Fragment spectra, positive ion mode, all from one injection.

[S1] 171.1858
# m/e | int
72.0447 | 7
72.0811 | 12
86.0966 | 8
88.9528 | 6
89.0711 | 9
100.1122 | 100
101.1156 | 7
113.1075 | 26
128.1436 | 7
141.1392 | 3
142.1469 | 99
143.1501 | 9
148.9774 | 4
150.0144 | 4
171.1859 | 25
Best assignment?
Likely formula C10H22N2 ([M+H]+, ion C10H23N2+). Retention time: 253 s.
Chance of each structure for C10H22N2 [M+H]+: 0.17 N,N,N',N'-tetraethylethene-1,2-diamine, CCN(C=CN(CC)CC)CC; 0.83 something else
Assigned peaks: m/z 171.1859 precursor; m/z 128.1436 C8H18N+; m/z 113.1075 C6H13N2+; m/z 100.1122 C6H14N+; m/z 86.0966 C5H12N+; m/z 72.0811 C4H10N+

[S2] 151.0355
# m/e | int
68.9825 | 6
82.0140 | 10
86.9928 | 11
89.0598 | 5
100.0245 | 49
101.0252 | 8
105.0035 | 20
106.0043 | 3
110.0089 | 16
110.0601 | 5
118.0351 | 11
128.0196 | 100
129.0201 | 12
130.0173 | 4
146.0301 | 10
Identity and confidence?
Reads as magnesium adduct ion (MgC5H7N2O2+). Retention time: 254 s.

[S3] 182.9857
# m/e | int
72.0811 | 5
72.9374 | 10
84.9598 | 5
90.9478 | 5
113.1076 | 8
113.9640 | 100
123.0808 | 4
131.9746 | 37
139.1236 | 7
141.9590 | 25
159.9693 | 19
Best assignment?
Reads as inorganic or metal-containing ion. Retention time: 254 s.

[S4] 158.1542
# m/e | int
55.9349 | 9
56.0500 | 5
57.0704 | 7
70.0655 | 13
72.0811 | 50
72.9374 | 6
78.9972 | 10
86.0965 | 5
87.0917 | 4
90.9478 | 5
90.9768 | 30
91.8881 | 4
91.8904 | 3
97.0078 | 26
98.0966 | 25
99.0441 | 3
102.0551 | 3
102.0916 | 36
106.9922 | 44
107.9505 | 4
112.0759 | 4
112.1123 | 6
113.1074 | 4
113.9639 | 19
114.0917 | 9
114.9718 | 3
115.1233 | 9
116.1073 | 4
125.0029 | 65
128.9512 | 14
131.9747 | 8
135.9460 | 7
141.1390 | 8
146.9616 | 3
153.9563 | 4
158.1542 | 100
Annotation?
Ion formula C9H20NO+; adduct and structure open. Retention time: 255 s.

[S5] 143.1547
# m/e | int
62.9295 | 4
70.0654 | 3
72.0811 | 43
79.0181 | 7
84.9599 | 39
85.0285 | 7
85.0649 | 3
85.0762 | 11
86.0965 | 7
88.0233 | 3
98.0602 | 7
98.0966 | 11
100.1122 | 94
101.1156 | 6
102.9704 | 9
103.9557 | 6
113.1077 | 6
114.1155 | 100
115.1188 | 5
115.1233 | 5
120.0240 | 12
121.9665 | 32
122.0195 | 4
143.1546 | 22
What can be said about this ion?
Likely formula C8H18N2 ([M+H]+, ion C8H19N2+). Retention time: 258 s.
Assigned peaks: m/z 143.1546 precursor; m/z 115.1233 C6H15N2+; m/z 113.1077 C6H13N2+; m/z 100.1122 C6H14N+; m/z 98.0966 C6H12N+; m/z 86.0965 C5H12N+; m/z 85.0762 C4H9N2+; m/z 72.0811 C4H10N+

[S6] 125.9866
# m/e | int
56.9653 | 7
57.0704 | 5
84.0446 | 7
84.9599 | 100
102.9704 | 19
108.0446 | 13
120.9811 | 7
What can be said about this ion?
Reads as calcium adduct ion (CaC3H4NO2+). Retention time: 262 s.

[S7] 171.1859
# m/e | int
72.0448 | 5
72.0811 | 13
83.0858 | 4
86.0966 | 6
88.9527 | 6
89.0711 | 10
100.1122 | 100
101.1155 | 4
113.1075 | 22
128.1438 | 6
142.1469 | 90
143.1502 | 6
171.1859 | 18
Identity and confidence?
Likely formula C10H22N2 ([M+H]+, ion C10H23N2+). Retention time: 264 s.
Chance of each structure for C10H22N2 [M+H]+: 0.17 N,N,N',N'-tetraethylethene-1,2-diamine, CCN(C=CN(CC)CC)CC; 0.83 something else
Assigned peaks: m/z 171.1859 precursor; m/z 128.1438 C8H18N+; m/z 113.1075 C6H13N2+; m/z 100.1122 C6H14N+; m/z 86.0966 C5H12N+; m/z 72.0811 C4H10N+

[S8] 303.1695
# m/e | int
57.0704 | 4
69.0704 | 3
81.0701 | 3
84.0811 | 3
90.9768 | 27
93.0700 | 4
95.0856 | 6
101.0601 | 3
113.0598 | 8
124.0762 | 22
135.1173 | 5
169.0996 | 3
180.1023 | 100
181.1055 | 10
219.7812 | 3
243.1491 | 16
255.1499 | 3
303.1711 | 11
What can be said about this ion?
Tentative composition C17H23N2O3+. Retention time: 264 s.
Assigned peaks: m/z 303.1711 precursor; m/z 243.1491 C15H19N2O+; m/z 180.1023 C10H14NO2+; m/z 135.1173 C10H15+; m/z 124.0762 C7H10NO+; m/z 113.0598 C6H9O2+; m/z 95.0856 C7H11+

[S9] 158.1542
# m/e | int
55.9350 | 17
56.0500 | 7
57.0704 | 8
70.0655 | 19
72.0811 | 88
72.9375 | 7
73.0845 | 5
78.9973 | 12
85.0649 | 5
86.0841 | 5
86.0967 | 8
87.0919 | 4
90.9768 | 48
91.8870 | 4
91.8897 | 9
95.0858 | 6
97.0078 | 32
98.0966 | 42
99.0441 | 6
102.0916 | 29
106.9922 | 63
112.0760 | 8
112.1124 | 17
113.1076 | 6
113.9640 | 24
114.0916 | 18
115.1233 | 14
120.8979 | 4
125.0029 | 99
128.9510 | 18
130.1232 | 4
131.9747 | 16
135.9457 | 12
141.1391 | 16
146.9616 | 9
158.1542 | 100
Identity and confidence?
Tentative composition C9H20NO+. Much of the strong signal is not assigned to this ion. Retention time: 267 s.

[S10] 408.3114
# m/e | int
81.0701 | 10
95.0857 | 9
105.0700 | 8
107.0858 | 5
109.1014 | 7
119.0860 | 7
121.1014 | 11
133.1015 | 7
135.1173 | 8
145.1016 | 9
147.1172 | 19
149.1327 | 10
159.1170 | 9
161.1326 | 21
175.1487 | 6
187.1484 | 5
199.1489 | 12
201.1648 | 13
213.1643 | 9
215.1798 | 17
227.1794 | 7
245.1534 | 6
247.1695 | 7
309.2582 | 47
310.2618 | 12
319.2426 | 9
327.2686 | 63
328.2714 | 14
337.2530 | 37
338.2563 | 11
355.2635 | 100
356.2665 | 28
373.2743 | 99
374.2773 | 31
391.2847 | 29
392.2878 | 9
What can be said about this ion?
Tentatively 12-Ketolithocholic acid, CC(CCC(=O)O)C1CCC2C3CCC4CC(O)CCC4(C)C3CC(=O)C12C (C24H38O4, [M+NH4]+). Retention time: 271 s.
Chance of each structure for C24H38O4 [M+NH4]+: 0.57 12-Ketolithocholic acid, CC(CCC(=O)O)C1CCC2C3CCC4CC(O)CCC4(C)C3CC(=O)C12C; 0.07 7beta-Hydroxy-12-oxo-5beta-cholan-24-oic Acid, CC(CCC(=O)O)C1CCC2C3C(O)CC4CCCCC4(C)C3CC(=O)C12C; 0.06 3a,7k-chenodeoxy-cholic-acid, CC(CCC(=O)O)C1CCC2C3C(=O)CC4CC(O)CCC4(C)C3CCC12C; 0.30 something else
Assigned peaks: m/z 391.2847 C24H39O4+; m/z 373.2743 C24H37O3+; m/z 355.2635 C24H35O2+; m/z 337.2530 C24H33O+; m/z 327.2686 C23H35O+; m/z 319.2426 C24H31+; m/z 309.2582 C23H33+; m/z 247.1695 C16H23O2+; m/z 215.1798 C16H23+; m/z 213.1643 C16H21+; m/z 201.1648 C15H21+; m/z 199.1489 C15H19+; m/z 187.1484 C14H19+; m/z 175.1487 C13H19+; m/z 161.1326 C12H17+; m/z 159.1170 C12H15+; m/z 149.1327 C11H17+; m/z 147.1172 C11H15+; m/z 145.1016 C11H13+; m/z 135.1173 C10H15+; m/z 133.1015 C10H13+; m/z 121.1014 C9H13+; m/z 119.0860 C9H11+; m/z 109.1014 C8H13+; m/z 107.0858 C8H11+; m/z 105.0700 C8H9+; m/z 95.0857 C7H11+; m/z 81.0701 C6H9+

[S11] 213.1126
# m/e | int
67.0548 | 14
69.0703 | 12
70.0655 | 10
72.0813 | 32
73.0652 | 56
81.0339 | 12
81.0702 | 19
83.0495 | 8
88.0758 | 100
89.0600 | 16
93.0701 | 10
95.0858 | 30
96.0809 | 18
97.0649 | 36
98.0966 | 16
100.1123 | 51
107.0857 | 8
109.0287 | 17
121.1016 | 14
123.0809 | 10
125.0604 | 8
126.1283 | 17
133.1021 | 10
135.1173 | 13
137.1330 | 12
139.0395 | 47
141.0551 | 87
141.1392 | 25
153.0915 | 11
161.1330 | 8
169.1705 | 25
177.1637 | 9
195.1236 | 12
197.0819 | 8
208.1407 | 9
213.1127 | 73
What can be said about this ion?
Tentative composition C11H17O4+. Retention time: 273 s.
Assigned peaks: m/z 213.1127 precursor; m/z 197.0819 C10H13O4+; m/z 153.0915 C9H13O2+; m/z 141.0551 C7H9O3+; m/z 139.0395 C7H7O3+; m/z 135.1173 C10H15+; m/z 133.1021 C10H13+; m/z 125.0604 C7H9O2+; m/z 123.0809 C8H11O+; m/z 121.1016 C9H13+; m/z 109.0287 C6H5O2+; m/z 107.0857 C8H11+; m/z 97.0649 C6H9O+; m/z 95.0858 C7H11+; m/z 93.0701 C7H9+; m/z 89.0600 C4H9O2+; m/z 83.0495 C5H7O+; m/z 81.0702 C6H9+; m/z 81.0339 C5H5O+; m/z 73.0652 C4H9O+; m/z 69.0703 C5H9+; m/z 67.0548 C5H7+

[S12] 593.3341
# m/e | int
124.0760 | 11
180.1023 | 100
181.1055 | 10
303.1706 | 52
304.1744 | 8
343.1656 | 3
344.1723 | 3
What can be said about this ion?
Tentatively Urobilinogen, CCC1=C(C)C(Cc2[nH]c(Cc3[nH]c(CC4NC(=O)C(C)=C4CC)c(C)c3CCC(=O)O)c(CCC(=O)O)c2C)NC1=O (C33H44N4O6, [M+H]+). Retention time: 273 s.
Chance of each structure for C33H44N4O6 [M+H]+: 0.64 Urobilinogen, CCC1=C(C)C(Cc2[nH]c(Cc3[nH]c(CC4NC(=O)C(C)=C4CC)c(C)c3CCC(=O)O)c(CCC(=O)O)c2C)NC1=O; 0.06 CCC1=C(C)C(Cc2[nH]c(Cc3[nH]c(CC4NC(=O)C(CC)=C4C)c(C)c3CCC(=O)O)c(CCC(=O)O)c2C)NC1=O; 0.30 something else
Assigned peaks: m/z 303.1706 C17H23N2O3+; m/z 180.1023 C10H14NO2+; m/z 124.0760 C7H10NO+

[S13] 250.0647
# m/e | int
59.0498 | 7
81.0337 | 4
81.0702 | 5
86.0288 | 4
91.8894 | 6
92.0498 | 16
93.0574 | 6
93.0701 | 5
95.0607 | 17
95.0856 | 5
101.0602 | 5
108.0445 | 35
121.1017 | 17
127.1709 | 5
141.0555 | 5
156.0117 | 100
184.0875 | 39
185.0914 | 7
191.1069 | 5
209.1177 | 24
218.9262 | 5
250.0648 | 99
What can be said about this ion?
Likely Sulfapyridine, Nc1ccc(S(=O)(=O)Nc2ccccn2)cc1 (C11H11N3O2S, [M+H]+). Retention time: 274 s.
Chance of each structure for C11H11N3O2S [M+H]+: 0.70 Sulfapyridine, Nc1ccc(S(=O)(=O)Nc2ccccn2)cc1; 0.30 something else
Assigned peaks: m/z 250.0648 precursor; m/z 184.0875 C11H10N3+; m/z 156.0117 C6H6NO2S+ (*S(=O)(=O)c1ccc(N)cc1); m/z 108.0445 C6H6NO+; m/z 101.0602 C5H9O2+; m/z 95.0607 C5H7N2+ (*Nc1ccccn1); m/z 93.0701 C7H9+; m/z 92.0498 C6H6N+ (*c1ccc(N)cc1); m/z 81.0702 C6H9+; m/z 81.0337 C5H5O+; m/z 59.0498 C3H7O+

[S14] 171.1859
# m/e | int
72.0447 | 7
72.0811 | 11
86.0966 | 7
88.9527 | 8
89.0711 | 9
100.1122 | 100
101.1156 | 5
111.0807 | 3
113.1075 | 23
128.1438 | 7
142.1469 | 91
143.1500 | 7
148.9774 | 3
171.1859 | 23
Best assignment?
Likely formula C10H22N2 ([M+H]+, ion C10H23N2+). Retention time: 275 s.
Chance of each structure for C10H22N2 [M+H]+: 0.17 N,N,N',N'-tetraethylethene-1,2-diamine, CCN(C=CN(CC)CC)CC; 0.83 something else
Assigned peaks: m/z 171.1859 precursor; m/z 128.1438 C8H18N+; m/z 113.1075 C6H13N2+; m/z 100.1122 C6H14N+; m/z 86.0966 C5H12N+; m/z 72.0811 C4H10N+

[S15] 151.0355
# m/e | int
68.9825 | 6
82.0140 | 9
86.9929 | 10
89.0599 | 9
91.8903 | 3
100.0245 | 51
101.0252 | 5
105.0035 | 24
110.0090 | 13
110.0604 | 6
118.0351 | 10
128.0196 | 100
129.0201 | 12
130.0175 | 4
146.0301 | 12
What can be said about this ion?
Reads as magnesium adduct ion (MgC5H7N2O2+). Retention time: 278 s.

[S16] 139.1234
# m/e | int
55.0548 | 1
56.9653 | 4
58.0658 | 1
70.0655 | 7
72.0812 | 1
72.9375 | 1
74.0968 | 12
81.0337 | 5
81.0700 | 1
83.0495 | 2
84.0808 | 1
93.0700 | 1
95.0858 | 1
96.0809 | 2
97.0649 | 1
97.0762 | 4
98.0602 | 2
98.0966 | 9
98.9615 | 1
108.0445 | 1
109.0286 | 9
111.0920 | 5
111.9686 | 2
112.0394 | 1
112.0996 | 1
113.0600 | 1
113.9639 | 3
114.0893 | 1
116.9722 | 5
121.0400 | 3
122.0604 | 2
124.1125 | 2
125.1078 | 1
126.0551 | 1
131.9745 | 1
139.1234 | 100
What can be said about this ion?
Tentative composition C8H15N2+. This scan alone may not settle the call. Retention time: 283 s.
Assigned peaks: m/z 139.1234 precursor; m/z 125.1078 C7H13N2+; m/z 111.0920 C6H11N2+; m/z 98.0966 C6H12N+; m/z 97.0762 C5H9N2+; m/z 96.0809 C6H10N+; m/z 95.0858 C7H11+; m/z 93.0700 C7H9+; m/z 84.0808 C5H10N+; m/z 81.0700 C6H9+; m/z 74.0968 C4H12N+; m/z 72.0812 C4H10N+; m/z 70.0655 C4H8N+; m/z 58.0658 C3H8N+; m/z 55.0548 C4H7+

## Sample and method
Species: Homo sapiens
MS platform: Q Exactive
Preparation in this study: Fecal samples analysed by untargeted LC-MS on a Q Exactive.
Material: feces
Clinical group: inflammatory bowel disease
Dataset: IBD Stool Samples Metabolomics
Tags: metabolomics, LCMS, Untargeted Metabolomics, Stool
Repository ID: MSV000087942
